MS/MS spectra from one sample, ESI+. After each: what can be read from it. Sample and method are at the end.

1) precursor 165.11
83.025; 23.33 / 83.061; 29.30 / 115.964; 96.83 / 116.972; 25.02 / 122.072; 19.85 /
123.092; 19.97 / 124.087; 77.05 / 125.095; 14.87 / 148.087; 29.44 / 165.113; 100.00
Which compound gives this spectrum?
Small ions: 83.061 C4H7N2+. It comes off at 9.8 min.

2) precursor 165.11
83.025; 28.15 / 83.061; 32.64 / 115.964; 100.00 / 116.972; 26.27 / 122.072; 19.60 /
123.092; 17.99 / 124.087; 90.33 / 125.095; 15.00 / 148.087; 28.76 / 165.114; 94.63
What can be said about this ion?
Small ions: 83.061 C4H7N2+. It comes off at 9.8 min.

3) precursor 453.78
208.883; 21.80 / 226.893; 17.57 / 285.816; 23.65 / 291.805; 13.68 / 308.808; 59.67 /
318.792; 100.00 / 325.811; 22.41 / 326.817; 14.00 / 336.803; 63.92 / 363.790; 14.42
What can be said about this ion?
Reads as inorganic or metal-containing ion. Confidence 0.80. It comes off at 9.9 min.

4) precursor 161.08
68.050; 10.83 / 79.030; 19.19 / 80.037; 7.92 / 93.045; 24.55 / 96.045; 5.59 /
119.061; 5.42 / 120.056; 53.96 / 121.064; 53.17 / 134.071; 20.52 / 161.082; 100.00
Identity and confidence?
Small ions: 96.045 C5H6NO+, 93.045 C5H5N2+, 79.030 C4H3N2+, 68.050 C4H6N+. It comes off at 9.9 min.

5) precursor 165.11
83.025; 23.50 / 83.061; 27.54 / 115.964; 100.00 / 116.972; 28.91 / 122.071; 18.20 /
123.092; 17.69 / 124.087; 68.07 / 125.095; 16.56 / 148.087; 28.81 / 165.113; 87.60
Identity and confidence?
Small ions: 83.061 C4H7N2+. It comes off at 9.9 min.

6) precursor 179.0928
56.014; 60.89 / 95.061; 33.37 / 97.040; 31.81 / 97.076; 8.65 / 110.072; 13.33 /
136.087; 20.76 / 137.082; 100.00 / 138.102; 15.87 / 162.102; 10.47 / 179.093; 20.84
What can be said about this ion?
Small ions: 137.082 C6H9N4+, 136.087 C7H10N3+, 110.072 C5H8N3+, 97.076 C5H9N2+, 97.040 C4H5N2O+, 95.061 C5H7N2+. It comes off at 9.8 min.

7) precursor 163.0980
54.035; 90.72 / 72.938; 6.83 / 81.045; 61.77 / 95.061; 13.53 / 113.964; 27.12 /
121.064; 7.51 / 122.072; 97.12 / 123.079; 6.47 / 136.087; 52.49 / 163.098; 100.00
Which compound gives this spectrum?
Small ions: 136.087 C7H10N3+, 122.072 C6H8N3+, 95.061 C5H7N2+, 81.045 C4H5N2+. It comes off at 9.8 min.

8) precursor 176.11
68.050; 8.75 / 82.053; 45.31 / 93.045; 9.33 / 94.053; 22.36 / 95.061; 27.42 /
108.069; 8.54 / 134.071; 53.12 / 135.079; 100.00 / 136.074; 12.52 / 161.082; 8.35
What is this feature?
No annotation. It comes off at 9.7 min.

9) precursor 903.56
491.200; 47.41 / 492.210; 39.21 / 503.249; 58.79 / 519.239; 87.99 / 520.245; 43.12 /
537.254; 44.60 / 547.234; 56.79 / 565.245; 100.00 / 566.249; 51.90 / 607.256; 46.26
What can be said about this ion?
Not annotated. It comes off at 9.8 min.

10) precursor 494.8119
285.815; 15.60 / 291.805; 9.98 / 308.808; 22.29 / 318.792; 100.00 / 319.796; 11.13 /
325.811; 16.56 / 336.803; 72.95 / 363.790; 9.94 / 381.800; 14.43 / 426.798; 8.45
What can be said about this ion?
Reads as inorganic or metal-containing ion. Confidence 0.80. It comes off at 9.8 min.

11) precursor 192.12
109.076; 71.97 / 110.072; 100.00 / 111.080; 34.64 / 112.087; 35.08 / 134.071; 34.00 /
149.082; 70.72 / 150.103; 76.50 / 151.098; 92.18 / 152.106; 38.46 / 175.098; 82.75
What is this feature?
Unassigned. It comes off at 9.8 min.

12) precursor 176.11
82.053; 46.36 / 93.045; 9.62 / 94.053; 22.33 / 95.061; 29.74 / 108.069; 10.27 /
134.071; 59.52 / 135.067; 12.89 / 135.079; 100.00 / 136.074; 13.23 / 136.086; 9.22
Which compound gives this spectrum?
Not annotated. It comes off at 9.9 min.

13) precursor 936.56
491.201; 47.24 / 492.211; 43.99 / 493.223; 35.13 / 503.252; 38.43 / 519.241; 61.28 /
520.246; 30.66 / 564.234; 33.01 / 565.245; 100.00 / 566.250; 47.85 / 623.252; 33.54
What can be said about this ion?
Best ion formula, uncertain: C55H75N4O9+. The selected precursor is its M+1 isotope peak. Confidence 0.63. It comes off at 9.8 min.

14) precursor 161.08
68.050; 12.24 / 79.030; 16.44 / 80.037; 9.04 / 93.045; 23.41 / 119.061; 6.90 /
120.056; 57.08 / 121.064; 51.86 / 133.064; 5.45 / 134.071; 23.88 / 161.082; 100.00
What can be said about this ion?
Small ions: 93.045 C5H5N2+, 79.030 C4H3N2+, 68.050 C4H6N+. It comes off at 9.8 min.

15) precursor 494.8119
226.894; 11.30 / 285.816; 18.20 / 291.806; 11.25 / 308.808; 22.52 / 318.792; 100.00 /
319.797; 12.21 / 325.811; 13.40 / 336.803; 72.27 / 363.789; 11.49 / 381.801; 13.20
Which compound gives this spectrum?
Reads as inorganic or metal-containing ion. Confidence 0.80. It comes off at 9.9 min.

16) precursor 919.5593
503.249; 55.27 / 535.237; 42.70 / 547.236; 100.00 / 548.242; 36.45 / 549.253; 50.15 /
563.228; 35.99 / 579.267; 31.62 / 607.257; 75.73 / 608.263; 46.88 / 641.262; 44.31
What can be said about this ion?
Not annotated. It comes off at 9.8 min.

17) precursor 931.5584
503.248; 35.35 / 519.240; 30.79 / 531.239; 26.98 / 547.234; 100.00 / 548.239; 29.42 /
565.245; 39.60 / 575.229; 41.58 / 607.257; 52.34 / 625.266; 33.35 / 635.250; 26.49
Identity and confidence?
Not annotated. It comes off at 9.8 min.

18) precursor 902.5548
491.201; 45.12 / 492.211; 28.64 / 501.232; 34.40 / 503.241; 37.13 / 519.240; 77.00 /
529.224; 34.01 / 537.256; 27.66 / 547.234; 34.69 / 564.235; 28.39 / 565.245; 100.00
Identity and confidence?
Best ion formula, uncertain: C55H73N4O7+. The selected precursor is its M+1 isotope peak. Confidence 0.55. It comes off at 9.8 min.

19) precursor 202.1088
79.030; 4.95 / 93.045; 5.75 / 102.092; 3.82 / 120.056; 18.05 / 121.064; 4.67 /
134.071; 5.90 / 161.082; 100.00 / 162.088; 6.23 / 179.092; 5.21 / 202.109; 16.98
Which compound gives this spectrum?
Small ions: 161.082 C8H9N4+, 134.071 C7H8N3+, 120.056 C6H6N3+, 93.045 C5H5N2+. It comes off at 9.7 min.

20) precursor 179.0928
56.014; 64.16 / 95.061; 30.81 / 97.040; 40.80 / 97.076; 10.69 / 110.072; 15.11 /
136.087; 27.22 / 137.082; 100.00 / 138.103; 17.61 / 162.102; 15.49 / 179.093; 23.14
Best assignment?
Small ions: 137.082 C6H9N4+, 136.087 C7H10N3+, 110.072 C5H8N3+, 97.076 C5H9N2+, 97.040 C4H5N2O+, 95.061 C5H7N2+. Commonly read as 110.072 (histidine immonium), though other structures fit. It comes off at 9.9 min.

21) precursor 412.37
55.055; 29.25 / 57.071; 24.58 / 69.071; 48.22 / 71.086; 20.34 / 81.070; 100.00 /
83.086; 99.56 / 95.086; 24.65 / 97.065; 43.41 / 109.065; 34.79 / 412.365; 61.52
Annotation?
Small ions: 109.065 C7H9O+, 97.065 C6H9O+, 95.086 C7H11+, 83.086 C6H11+, 81.070 C6H9+, 71.086 C5H11+, 69.071 C5H9+. It comes off at 9.7 min.

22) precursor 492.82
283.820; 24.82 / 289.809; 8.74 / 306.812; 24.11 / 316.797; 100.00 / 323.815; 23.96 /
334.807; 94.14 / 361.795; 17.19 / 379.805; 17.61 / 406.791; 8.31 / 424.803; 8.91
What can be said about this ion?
Reads as inorganic or metal-containing ion. Confidence 0.80. It comes off at 9.7 min.

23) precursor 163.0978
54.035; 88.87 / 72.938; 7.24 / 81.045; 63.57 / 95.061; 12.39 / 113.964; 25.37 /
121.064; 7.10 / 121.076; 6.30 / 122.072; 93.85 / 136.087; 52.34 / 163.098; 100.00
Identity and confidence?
Small ions: 136.087 C7H10N3+, 122.072 C6H8N3+, 121.076 C7H9N2+, 95.061 C5H7N2+, 81.045 C4H5N2+. It comes off at 9.7 min.

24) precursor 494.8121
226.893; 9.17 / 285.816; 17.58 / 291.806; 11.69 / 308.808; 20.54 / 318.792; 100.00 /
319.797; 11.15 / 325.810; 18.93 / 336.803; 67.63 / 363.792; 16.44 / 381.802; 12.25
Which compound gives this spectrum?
Reads as inorganic or metal-containing ion. Confidence 0.80. It comes off at 9.8 min.

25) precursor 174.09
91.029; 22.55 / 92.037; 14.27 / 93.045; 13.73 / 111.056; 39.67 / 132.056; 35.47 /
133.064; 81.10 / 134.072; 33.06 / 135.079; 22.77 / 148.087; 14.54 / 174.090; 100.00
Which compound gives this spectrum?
Small ions: 134.072 C7H8N3+, 132.056 C7H6N3+. It comes off at 9.9 min.

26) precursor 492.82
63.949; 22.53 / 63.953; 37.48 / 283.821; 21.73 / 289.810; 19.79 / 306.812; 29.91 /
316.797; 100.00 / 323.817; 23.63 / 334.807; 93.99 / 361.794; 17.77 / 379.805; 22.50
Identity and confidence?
Reads as inorganic or metal-containing ion. Confidence 0.80. It comes off at 9.9 min.

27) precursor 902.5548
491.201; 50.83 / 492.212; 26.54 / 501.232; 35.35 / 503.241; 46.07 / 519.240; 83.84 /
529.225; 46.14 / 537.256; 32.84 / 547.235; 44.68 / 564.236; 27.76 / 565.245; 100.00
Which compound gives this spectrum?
No annotation. It comes off at 9.8 min.

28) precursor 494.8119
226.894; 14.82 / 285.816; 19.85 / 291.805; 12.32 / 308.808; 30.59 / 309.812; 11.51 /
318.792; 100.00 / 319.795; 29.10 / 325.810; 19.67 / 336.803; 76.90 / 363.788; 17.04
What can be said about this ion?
Reads as inorganic or metal-containing ion. Confidence 0.80. It comes off at 9.9 min.

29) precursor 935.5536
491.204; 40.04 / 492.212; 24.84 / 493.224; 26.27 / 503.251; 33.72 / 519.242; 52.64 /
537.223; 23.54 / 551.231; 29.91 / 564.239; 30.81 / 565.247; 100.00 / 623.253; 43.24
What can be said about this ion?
No annotation. It comes off at 9.8 min.

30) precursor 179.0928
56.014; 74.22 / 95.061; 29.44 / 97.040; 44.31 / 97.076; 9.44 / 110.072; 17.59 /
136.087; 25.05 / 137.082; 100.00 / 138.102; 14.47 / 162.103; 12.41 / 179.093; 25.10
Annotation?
Small ions: 137.082 C6H9N4+, 136.087 C7H10N3+, 110.072 C5H8N3+, 97.076 C5H9N2+, 97.040 C4H5N2O+, 95.061 C5H7N2+. Commonly read as 110.072 (histidine immonium), though other structures fit. It comes off at 9.7 min.

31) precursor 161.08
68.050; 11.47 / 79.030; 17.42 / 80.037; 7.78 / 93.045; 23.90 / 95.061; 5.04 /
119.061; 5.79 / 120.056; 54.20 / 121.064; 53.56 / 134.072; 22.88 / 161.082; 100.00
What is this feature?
Small ions: 95.061 C5H7N2+, 93.045 C5H5N2+, 79.030 C4H3N2+, 68.050 C4H6N+. It comes off at 9.8 min.

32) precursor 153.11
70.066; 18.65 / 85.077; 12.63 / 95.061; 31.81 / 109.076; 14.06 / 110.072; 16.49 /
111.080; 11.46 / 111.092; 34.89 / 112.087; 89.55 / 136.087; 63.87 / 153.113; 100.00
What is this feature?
Small ions: 85.077 C4H9N2+, 70.066 C4H8N+. Commonly read as 70.066 (proline immonium), though other structures fit. It comes off at 9.7 min.

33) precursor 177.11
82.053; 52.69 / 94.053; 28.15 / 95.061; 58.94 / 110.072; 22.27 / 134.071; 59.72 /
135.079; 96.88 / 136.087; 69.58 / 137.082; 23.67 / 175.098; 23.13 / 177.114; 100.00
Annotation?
Small ions: 110.072 C5H8N3+, 95.061 C5H7N2+. Commonly read as 110.072 (histidine immonium), though other structures fit. It comes off at 9.8 min.

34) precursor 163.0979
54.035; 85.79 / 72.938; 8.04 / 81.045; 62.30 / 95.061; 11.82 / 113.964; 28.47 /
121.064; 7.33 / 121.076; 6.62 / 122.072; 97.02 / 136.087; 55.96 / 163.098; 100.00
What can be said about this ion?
Small ions: 136.087 C7H10N3+, 122.072 C6H8N3+, 121.076 C7H9N2+, 95.061 C5H7N2+, 81.045 C4H5N2+. It comes off at 9.8 min.

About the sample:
Organism or sample type: Euphorbiaceae
Mass spectrometer: Q-Exactive Plus
Preparation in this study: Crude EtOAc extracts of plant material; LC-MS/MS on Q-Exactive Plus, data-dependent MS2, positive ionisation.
Sample: extract: ethyl acetate; material: plant crude extract; method: Q-Exactive Plus, ddMS2, positive mode; setting: New Caledonia
Title: New Caledonian Euphorbiaceae part2
